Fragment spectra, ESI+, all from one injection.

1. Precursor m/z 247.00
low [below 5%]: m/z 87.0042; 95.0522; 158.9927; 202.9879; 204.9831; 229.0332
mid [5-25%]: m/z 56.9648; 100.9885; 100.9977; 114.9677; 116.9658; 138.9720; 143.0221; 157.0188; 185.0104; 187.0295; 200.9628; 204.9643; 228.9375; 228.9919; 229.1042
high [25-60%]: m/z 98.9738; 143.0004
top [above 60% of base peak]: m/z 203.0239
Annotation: Reads as inorganic or metal-containing ion. A better scan would help confirm this. Retention 2.0 min.

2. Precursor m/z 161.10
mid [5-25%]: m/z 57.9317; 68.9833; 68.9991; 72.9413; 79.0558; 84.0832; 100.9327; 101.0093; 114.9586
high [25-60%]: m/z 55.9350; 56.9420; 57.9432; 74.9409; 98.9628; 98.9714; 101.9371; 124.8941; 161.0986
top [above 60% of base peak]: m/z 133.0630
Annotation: Reads as inorganic or metal-containing ion. A better scan would help confirm this. The spectrum may be mixed. Retention 2.0 min.

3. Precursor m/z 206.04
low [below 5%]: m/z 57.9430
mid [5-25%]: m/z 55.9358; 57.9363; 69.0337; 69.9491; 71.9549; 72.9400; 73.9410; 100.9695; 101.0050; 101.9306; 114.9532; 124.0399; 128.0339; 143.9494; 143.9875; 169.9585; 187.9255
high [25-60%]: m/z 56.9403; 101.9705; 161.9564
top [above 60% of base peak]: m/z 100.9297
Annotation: Reads as inorganic or metal-containing ion. A better scan would help confirm this. Retention 2.0 min.

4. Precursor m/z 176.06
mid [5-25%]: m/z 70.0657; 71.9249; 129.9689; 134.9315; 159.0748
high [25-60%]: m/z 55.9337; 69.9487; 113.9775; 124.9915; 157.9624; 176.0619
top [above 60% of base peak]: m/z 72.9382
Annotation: Reads as inorganic or metal-containing ion. A better scan would help confirm this. Retention 2.0 min.

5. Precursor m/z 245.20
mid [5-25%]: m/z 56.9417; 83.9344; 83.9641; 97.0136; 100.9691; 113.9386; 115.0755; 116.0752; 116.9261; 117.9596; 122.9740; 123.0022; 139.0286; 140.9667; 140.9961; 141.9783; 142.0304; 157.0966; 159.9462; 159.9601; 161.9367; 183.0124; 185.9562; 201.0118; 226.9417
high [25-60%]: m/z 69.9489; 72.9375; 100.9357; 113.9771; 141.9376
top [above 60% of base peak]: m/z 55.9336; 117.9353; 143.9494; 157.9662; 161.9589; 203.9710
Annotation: Reads as inorganic or metal-containing ion. Retention 2.0 min.

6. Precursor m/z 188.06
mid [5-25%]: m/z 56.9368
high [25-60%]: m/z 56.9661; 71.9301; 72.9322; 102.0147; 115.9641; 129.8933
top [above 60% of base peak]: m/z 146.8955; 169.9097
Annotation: Reads as inorganic or metal-containing ion. A better scan would help confirm this. Retention 2.0 min.

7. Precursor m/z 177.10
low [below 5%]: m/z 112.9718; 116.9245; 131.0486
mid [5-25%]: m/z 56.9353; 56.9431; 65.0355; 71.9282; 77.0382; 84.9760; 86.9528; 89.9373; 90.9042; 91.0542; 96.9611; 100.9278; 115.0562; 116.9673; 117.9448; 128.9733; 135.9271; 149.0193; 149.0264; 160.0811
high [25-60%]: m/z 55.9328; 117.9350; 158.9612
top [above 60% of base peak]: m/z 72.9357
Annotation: Reads as inorganic or metal-containing ion. Retention 2.0 min.

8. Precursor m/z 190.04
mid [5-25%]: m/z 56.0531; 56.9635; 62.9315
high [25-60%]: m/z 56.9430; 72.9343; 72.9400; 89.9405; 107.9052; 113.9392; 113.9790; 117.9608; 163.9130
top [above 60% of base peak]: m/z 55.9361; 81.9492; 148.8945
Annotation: Reads as inorganic or metal-containing ion. A better scan would help confirm this. Retention 2.0 min.

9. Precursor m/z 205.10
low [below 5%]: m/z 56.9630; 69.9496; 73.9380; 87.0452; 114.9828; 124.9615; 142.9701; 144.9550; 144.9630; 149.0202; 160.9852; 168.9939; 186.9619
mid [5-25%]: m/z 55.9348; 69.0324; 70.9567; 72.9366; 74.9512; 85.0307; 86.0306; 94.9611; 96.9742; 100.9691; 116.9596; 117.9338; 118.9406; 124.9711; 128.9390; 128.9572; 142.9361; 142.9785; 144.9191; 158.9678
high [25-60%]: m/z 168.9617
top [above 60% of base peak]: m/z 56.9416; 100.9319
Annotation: Reads as inorganic or metal-containing ion. Retention 2.0 min.

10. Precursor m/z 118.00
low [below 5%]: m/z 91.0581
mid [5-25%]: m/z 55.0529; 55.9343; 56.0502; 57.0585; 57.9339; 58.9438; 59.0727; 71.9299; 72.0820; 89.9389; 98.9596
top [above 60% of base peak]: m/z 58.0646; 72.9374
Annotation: Reads as inorganic or metal-containing ion. Retention 2.0 min.

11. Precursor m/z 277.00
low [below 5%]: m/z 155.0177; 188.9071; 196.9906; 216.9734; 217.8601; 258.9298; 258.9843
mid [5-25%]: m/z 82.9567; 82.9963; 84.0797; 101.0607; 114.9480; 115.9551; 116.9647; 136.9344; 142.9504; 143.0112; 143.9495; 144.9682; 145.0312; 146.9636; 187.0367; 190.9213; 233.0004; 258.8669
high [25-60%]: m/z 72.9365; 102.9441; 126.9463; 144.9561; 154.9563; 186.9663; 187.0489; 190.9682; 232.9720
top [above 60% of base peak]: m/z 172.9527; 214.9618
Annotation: Reads as inorganic or metal-containing ion. Retention 2.0 min.

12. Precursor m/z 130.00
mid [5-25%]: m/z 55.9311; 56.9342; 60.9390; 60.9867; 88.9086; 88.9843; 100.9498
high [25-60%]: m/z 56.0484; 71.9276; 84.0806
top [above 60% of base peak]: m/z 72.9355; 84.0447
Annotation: Reads as inorganic or metal-containing ion. A better scan would help confirm this. Retention 2.0 min.

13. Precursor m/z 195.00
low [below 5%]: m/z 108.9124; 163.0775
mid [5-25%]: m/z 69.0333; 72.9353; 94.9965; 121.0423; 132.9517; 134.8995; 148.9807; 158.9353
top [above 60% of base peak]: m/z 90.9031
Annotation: Reads as inorganic or metal-containing ion. Retention 2.0 min.

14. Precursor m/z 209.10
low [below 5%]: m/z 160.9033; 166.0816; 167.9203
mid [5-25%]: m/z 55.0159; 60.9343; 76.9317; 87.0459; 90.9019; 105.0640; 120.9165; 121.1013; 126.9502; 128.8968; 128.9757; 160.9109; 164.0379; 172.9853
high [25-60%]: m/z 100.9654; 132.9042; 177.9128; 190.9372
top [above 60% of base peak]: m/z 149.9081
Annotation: Reads as inorganic or metal-containing ion. Retention 2.0 min.

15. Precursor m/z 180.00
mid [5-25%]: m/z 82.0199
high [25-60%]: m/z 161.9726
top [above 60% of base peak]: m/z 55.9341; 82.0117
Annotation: Reads as inorganic or metal-containing ion. A better scan would help confirm this. Retention 2.0 min.

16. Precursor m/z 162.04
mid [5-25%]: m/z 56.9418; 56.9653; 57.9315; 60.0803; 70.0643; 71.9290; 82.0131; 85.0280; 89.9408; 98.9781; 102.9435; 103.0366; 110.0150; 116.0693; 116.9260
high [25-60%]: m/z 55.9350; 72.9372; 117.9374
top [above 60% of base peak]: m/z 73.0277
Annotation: No annotation. Retention 2.0 min.

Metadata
Species: Mus musculus
MS platform: ABI Sciex 5600 TripleTOF
Preparation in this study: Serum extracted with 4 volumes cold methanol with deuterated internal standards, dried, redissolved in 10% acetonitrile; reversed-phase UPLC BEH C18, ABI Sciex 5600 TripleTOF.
This injection: treatment: PCB126; material: serum; genotype: wild type; chromatography: Reversed phase; ACQUITY UPLC BEH C18 (100 x 2.1mm,1.7um)
Dataset: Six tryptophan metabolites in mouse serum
